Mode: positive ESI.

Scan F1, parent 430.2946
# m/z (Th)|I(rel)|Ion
149.0930|15|
151.0763|21|C9H11O2+
163.1111|17|C11H15O+
165.0559|12|
165.0921|100|C10H13O2+
167.0692|31|
177.0904|21|C11H13O2+
191.1078|27|C12H15O2+
199.1441|14|
205.1210|38|
219.1389|18|C14H19O2+
413.3424|11|
428.3014|20|
430.2900|17|
Assignment: Ion formula probably C26H40NO4+. A better scan would help confirm this. tR 9.2 min.

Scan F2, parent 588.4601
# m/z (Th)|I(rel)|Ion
76.0389|7|C2H6NO2+
87.0444|5|C4H7O2+
117.0912|5|C6H13O2+
158.0821|8|C7H12NO3+
173.1542|7|C10H21O2+
175.1345|10|
199.1703|11|C12H23O2+
227.2002|8|C14H27O2+
323.2760|7|
341.2845|23|C24H37O+
342.2875|7|
416.3143|100|C26H42NO3+
417.3209|28|
586.0666|5|
Assignment: C36H62NO5+; most likely C36H61NO5 as [M+H]+. No structure assigned. Class: Steroids and steroid derivatives. tR 8.7 min.
Structure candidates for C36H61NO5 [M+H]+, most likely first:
  CCCCCCCCCC(=O)OC1CCC2(C)C(CCC3C2CCC2(C)C(C(C)CCC(=O)NCC(=O)O)CCC32)C1, p=0.38
  CCC(C)(C)C(=O)OC1CCC2(C)C(CCC3C2CCC2(C)C(C(C)CCC(=O)NCC(=O)OC(C)(C)C)CCC32)C1, p=0.15
  something else, p=0.47

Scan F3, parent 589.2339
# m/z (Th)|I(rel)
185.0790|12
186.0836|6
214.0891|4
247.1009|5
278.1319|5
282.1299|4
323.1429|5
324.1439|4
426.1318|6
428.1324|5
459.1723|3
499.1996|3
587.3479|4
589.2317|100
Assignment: Unassigned. tR 5.4 min.

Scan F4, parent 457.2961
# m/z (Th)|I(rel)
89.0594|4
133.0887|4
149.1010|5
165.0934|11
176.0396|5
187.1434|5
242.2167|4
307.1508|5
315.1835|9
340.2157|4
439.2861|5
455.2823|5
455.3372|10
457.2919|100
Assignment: Mass differences fit H2O to 439.2861. By mass alone: 89.0594 C4H9O2+. Possible markers: 89.0594 (polyethylene glycol unit). tR 6.5 min.

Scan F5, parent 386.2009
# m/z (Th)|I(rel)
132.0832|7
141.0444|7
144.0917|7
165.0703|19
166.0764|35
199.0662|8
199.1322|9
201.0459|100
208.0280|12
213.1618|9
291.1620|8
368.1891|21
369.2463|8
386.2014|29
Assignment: Mass differences fit H2O to 368.1891. By mass alone: 141.0444 C9H5N2+. tR 4.2 min.

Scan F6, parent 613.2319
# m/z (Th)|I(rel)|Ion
162.1313|5|
292.0869|8|
423.1098|22|C24H17FN2NaO3+
424.1149|9|
462.1287|21|C27H21NNaO5+
463.1420|5|
478.2027|8|
479.2105|4|
485.1487|5|
570.1741|39|C30H28FN2NaO7+•
571.1893|10|
611.2151|6|
611.3222|5|
613.2344|100|precursor
Assignment: C33H35FN2NaO7+; most likely C33H35FN2O7 as [M+Na]+. No structure assigned. Another ion of the same compound would help confirm this. tR 4.6 min.

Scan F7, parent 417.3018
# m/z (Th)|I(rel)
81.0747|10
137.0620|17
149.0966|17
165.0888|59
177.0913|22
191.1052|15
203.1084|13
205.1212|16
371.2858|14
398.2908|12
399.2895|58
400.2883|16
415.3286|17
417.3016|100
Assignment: The ion is C26H41O4+. A better scan would help confirm this. tR 6.5 min.

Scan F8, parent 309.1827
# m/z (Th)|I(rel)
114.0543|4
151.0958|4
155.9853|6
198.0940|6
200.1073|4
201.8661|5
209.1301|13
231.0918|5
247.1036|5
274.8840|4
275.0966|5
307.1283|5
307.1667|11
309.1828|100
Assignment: Ion formula probably C16H25N2O4+. A better scan would help confirm this. tR 2.4 min.

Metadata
Organism or sample type: Homo sapiens
Mass spectrometer: maXis impact HD
Material: stool (fecal swab)
Method: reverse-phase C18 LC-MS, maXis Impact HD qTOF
Extract: 90% ethanol-water
Study: American Gut Phase 1 - Metabolomics
